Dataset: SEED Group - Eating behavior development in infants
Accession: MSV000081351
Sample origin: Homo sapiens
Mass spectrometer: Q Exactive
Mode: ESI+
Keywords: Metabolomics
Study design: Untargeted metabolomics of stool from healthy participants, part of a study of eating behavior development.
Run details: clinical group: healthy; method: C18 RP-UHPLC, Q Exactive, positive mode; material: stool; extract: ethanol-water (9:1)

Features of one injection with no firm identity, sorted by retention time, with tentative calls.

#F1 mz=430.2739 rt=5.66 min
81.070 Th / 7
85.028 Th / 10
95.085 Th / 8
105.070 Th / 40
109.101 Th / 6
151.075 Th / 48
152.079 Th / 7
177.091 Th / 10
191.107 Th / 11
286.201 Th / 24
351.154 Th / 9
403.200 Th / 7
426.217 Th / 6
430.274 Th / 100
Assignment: Tentative composition C29H36NO2+. A better scan would help confirm this.

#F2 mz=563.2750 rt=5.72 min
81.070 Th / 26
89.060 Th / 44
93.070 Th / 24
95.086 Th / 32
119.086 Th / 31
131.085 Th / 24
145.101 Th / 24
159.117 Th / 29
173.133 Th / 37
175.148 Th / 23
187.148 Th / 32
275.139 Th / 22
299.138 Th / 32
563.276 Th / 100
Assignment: Fragments with one fitting formula: 173.133 C13H17+, 159.117 C12H15+, 145.101 C11H13+, 119.086 C9H11+, 95.086 C7H11+, 93.070 C7H9+, 89.060 C4H9O2+, 81.070 C6H9+. Ranked ion formulas (unconfirmed): C32H39N2O7+ (100% of fragment height). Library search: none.

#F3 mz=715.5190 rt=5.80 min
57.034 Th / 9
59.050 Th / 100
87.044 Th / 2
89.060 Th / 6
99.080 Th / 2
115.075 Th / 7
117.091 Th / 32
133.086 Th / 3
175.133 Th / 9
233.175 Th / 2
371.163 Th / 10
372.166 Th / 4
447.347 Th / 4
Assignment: Assigned ions: 175.133 C9H19O3+, 117.091 C6H13O2+, 115.075 C6H11O2+, 89.060 C4H9O2+, 59.050 C3H7O+, 57.034 C3H5O+. [M+H]+ of C36H74O13, probably PPG (12), CC(O)COC(C)COC(C)COC(C)COC(C)COC(C)COC(C)COC(C)COC(C)COC(C)COC(C)COC(C)CO. Class: Organooxygen compounds.
Candidates for C36H74O13 [M+H]+, with the chance of each: 0.86 PPG (12), CC(O)COC(C)COC(C)COC(C)COC(C)COC(C)COC(C)COC(C)COC(C)COC(C)COC(C)COC(C)CO | 0.14 none of these

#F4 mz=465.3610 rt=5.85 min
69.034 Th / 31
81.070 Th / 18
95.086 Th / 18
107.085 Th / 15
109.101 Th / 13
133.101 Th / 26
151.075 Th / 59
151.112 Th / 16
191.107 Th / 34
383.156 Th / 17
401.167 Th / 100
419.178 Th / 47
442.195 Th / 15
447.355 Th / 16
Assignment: Fragments with one fitting formula: 151.112 C10H15O+, 109.101 C8H13+, 107.085 C8H11+, 95.086 C7H11+, 81.070 C6H9+, 69.034 C4H5O+. Formula: undetermined. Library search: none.

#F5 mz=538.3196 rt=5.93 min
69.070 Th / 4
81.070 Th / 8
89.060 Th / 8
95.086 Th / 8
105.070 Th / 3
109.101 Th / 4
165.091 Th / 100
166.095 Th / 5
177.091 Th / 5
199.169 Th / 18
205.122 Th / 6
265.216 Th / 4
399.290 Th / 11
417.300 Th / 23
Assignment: Main product ions: 417.300 C26H41O4+, 399.290 C26H39O3+, 199.169 C12H23O2+, 165.091 C10H13O2+, 95.086 C7H11+, 81.070 C6H9+. Tentative composition C29H48NO6S+.

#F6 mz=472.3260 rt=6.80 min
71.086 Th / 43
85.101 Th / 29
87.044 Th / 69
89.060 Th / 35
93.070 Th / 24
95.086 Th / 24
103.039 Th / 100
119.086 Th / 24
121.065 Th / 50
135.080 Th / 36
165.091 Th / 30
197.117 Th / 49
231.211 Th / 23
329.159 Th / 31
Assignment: Assigned ions: 197.117 C11H17O3+, 121.065 C8H9O+, 103.039 C4H7O3+, 87.044 C4H7O2+. Tentative composition C25H46NO7+.
Candidates for C25H42O7 [M+NH4]+, with the chance of each: 0.22 CCCCCCCCCc1ccc(OCCOCCOCCOCCOCC(=O)O)cc1 | 0.78 none of these

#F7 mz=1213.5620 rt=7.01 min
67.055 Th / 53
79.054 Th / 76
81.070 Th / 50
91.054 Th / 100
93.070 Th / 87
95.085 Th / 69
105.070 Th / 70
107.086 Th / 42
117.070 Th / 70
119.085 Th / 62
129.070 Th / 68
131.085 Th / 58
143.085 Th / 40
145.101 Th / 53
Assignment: Fragments with one fitting formula: 129.070 C10H9+, 119.085 C9H11+, 117.070 C9H9+, 105.070 C8H9+, 95.085 C7H11+, 93.070 C7H9+, 91.054 C7H7+, 79.054 C6H7+. Formula: undetermined. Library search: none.

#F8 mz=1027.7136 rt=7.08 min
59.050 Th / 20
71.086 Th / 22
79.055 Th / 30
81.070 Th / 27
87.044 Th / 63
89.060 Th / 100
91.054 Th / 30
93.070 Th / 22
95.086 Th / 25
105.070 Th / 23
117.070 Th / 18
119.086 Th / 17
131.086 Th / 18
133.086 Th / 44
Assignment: C51H104NaO18+; most likely C51H104O18 as [M+Na]+. No structure assigned. This ion alone may not settle the call.
